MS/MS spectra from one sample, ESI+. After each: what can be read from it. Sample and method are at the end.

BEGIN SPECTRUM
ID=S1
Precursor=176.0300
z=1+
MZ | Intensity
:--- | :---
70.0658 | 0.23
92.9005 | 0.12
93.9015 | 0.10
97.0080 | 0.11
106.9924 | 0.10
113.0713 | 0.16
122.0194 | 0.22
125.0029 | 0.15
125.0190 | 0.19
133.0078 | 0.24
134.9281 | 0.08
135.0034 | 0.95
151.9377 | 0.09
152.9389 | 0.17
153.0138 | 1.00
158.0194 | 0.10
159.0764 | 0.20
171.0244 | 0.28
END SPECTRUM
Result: Mass differences fit H2O to 158.0194. RT = 0.5 min

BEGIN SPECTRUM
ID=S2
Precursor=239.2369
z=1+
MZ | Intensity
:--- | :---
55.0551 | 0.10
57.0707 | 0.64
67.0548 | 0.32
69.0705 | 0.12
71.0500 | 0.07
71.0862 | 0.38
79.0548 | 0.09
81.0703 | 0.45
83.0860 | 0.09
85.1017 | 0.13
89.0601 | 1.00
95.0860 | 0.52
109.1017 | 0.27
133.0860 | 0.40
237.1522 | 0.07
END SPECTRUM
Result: Ion formula C16H31O+; adduct and structure open. Class: Fatty Acyls. RT = 0.1 min.
Annotated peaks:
  55.0551: C4H7+
  57.0707: C4H9+
  67.0548: C5H7+
  69.0705: C5H9+
  71.0500: C4H7O+
  71.0862: C5H11+
  79.0548: C6H7+
  81.0703: C6H9+
  83.0860: C6H11+
  85.1017: C6H13+
  95.0860: C7H11+
  109.1017: C8H13+

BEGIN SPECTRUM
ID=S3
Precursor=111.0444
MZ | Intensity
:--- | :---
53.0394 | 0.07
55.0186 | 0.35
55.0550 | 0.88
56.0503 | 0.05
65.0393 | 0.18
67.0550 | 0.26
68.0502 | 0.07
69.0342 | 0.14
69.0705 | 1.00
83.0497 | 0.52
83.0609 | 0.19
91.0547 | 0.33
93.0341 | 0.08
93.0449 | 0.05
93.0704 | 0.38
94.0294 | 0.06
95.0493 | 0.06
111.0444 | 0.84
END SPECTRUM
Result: C6H7O2+; most likely C6H6O2 as [M+H]+. No structure assigned. RT = 0.2 min.
Annotated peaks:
  53.0394: C4H5+
  55.0186: C3H3O+
  55.0550: C4H7+
  65.0393: C5H5+
  67.0550: C5H7+
  69.0342: C4H5O+
  83.0497: C5H7O+
  93.0341: C6H5O+
  111.0444: C6H7O2+ (precursor)
Structure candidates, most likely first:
  Hydroquinone, Oc1ccc(O)cc1 as [M+H]+ (0.29)
  6-hydroxyhex-4-ynoic acid, O=C(O)CCC#CCO as [M+H-H2O]+ (0.04)
  none of these (0.67)

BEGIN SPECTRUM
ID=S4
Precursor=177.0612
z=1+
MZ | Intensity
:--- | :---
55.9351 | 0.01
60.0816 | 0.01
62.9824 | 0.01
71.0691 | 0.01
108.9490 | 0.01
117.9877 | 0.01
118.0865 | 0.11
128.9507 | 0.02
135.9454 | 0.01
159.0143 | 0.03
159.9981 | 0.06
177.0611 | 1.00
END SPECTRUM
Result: Unknown. RT = 0.3 min

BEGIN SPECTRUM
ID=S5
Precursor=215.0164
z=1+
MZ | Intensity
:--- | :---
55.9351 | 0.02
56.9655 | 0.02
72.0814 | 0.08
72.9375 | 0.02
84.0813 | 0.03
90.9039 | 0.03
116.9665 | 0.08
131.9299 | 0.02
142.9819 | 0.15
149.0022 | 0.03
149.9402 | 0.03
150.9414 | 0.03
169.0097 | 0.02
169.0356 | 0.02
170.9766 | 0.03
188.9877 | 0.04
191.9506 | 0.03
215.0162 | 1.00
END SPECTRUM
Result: Not annotated. RT = 0.4 min

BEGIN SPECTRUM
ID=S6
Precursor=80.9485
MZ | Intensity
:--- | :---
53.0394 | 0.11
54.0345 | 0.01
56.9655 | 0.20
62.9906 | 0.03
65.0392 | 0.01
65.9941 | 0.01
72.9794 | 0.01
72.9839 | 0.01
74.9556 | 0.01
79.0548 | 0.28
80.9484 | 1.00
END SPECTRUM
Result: No annotation. RT = 0.4 min

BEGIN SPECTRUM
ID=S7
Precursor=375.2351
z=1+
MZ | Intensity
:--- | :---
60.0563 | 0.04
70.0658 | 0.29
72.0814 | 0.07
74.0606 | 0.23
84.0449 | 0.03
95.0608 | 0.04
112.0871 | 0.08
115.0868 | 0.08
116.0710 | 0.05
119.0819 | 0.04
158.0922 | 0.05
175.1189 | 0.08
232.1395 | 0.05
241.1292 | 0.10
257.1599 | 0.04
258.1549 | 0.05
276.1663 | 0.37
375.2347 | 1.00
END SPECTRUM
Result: [M+H]+ of C15H30N6O5; a weak lead is Thr-Arg-Val, CC(C)C(NC(=O)C(CCCN=C(N)N)NC(=O)C(N)C(C)O)C(=O)O or something close to it. Class: Polypeptides. RT = 0.5 min.
Annotated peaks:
  70.0658: C4H8N+
  72.0814: C4H10N+
  74.0606: C3H8NO+
  84.0449: C4H6NO+
  95.0608: C5H7N2+
  112.0871: C5H10N3+
  115.0868: C5H11N2O+
  116.0710: C5H10NO2+
  119.0819: C4H11N2O2+
  158.0922: C6H12N3O2+
  175.1189: C6H15N4O2+
  241.1292: C10H17N4O3+
  276.1663: C10H22N5O4+
  375.2347: C15H31N6O5+ (precursor)
Structure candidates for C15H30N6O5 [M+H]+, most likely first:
  Thr-Arg-Val, CC(C)C(NC(=O)C(CCCN=C(N)N)NC(=O)C(N)C(C)O)C(=O)O (0.40)
  none of these (0.60)

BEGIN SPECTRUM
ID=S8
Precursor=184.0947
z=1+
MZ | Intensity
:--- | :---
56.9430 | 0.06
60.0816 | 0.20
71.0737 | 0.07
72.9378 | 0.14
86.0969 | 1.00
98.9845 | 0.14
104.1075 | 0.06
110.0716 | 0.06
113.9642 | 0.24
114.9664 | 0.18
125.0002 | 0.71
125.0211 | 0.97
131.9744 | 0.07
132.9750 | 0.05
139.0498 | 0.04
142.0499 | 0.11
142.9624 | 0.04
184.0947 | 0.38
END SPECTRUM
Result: C7H15NNaO3+; most likely C7H15NO3 as [M+Na]+. No structure assigned. Another ion of the same compound would help confirm this. RT = 0.3 min.
Annotated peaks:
  60.0816: C3H10N+
  86.0969: C5H12N+
  104.1075: C5H14NO+
  125.0211: C4H6NaO3+
  184.0947: C7H15NNaO3+ (precursor)

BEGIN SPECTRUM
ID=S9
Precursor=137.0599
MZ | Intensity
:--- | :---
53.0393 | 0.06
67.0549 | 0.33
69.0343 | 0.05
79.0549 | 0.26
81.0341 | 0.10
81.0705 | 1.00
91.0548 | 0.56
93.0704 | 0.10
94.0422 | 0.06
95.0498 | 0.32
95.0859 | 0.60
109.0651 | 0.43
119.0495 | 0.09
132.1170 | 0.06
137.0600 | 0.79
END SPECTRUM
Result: C8H9O2+; most likely C8H8O2 as [M+H]+. No structure assigned. RT = 0.2 min.
Annotated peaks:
  53.0393: C4H5+
  67.0549: C5H7+
  69.0343: C4H5O+
  79.0549: C6H7+
  81.0341: C5H5O+
  81.0705: C6H9+
  91.0548: C7H7+
  93.0704: C7H9+
  95.0498: C6H7O+
  109.0651: C7H9O+
  119.0495: C8H7O+
  137.0600: C8H9O2+ (precursor)
Structure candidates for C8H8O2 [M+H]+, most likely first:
  Phenylacetic acid, O=C(O)Cc1ccccc1 (0.10)
  4-Hydroxyphenylacetaldehyde, O=CCc1ccc(O)cc1 (0.04)
  none of these (0.86)

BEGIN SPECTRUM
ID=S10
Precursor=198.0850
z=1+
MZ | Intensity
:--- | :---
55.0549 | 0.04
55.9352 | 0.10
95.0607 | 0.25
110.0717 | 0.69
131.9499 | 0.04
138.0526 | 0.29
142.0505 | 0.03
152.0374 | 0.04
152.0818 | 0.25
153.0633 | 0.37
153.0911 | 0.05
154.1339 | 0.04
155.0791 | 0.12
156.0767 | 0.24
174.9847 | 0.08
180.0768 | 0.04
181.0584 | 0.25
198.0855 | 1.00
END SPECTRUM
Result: [M+Na]+ of C6H13N3O3; best candidate, uncertain: Citrulline, NC(=O)NCCCC(N)C(=O)O. RT = 0.3 min.
Annotated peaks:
  55.0549: C4H7+
  95.0607: C5H7N2+
  110.0717: C5H8N3+
  138.0526: C5H9NNaO2+
  142.0505: C6H8NO3+
  153.0633: C5H10N2NaO2+
  155.0791: C5H12N2NaO2+
  156.0767: C6H10N3O2+
  181.0584: C6H10N2NaO3+
  198.0855: C6H13N3NaO3+ (precursor)
Structure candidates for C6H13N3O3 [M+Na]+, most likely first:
  Citrulline, NC(=O)NCCCC(N)C(=O)O (0.55)
  none of these (0.45)

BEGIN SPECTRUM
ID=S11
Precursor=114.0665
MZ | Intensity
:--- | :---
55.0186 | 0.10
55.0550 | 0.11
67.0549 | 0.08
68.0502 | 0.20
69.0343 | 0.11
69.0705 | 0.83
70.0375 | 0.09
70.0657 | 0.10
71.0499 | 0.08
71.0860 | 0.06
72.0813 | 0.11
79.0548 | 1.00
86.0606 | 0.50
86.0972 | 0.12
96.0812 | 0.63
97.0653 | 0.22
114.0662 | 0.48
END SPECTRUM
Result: Ion formula C4H8N3O+; adduct and structure open. RT = 0.2 min

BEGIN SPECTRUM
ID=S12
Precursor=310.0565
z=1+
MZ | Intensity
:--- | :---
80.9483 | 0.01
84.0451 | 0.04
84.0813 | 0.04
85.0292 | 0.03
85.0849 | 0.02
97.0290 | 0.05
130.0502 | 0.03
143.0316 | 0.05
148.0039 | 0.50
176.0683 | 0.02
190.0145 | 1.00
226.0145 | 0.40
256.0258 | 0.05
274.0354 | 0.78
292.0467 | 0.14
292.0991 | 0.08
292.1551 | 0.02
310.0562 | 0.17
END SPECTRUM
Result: C8H17NNaO8S+; most likely C8H17NO8S as [M+Na]+. No structure assigned. RT = 0.3 min.
Annotated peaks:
  84.0451: C4H6NO+
  84.0813: C5H10N+
  97.0290: C5H5O2+
  143.0316: C4H8NaO4+
  148.0039: C2H7NNaO3S+
  190.0145: C4H9NNaO4S+
  292.0467: C8H15NNaO7S+
  310.0562: C8H17NNaO8S+ (precursor)
Structure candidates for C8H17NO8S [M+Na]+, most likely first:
  O=CC(NCCS(=O)(=O)O)C(O)C(O)C(O)CO (in silico) (0.18)
  none of these (0.82)

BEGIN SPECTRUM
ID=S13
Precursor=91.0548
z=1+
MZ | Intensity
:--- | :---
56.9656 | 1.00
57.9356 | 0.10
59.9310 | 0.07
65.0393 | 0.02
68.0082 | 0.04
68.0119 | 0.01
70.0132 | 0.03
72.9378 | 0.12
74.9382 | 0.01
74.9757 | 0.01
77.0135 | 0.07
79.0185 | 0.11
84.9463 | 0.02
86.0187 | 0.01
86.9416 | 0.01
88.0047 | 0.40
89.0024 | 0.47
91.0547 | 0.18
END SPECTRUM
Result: Best ion formula, uncertain: C7H7+. The call may need more than this one scan. Some main peaks are unassigned, so the spectrum may be mixed. RT = 0.2 min

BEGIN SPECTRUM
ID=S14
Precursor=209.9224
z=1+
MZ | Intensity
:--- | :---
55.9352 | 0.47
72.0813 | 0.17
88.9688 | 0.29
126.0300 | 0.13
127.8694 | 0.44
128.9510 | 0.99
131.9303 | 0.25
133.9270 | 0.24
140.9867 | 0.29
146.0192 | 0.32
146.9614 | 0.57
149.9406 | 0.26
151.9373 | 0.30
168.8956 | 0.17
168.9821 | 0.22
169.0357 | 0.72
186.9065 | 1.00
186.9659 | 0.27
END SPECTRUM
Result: Reads as inorganic or metal-containing ion. RT = 0.4 min

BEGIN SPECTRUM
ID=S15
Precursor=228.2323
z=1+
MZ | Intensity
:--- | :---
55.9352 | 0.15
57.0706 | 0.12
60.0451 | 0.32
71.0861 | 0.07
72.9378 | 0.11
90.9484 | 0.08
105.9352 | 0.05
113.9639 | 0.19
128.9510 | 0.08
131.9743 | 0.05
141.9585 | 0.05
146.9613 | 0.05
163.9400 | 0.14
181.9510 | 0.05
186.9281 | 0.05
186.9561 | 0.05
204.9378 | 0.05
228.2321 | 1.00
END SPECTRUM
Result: Best ion formula, uncertain: C14H30NO+. RT = 0.2 min

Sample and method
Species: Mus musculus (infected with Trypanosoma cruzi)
MS platform: Q Exactive
Preparation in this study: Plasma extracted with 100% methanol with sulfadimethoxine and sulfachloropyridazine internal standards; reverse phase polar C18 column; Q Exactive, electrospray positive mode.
This injection: latitude and longitude as deposited: 35.19 N, 97.44 W; treatment: vehicle; extract: methanol (100%); material: blood plasma; method: polar C18, positive mode, Q Exactive; health: acute Chagas disease
Project: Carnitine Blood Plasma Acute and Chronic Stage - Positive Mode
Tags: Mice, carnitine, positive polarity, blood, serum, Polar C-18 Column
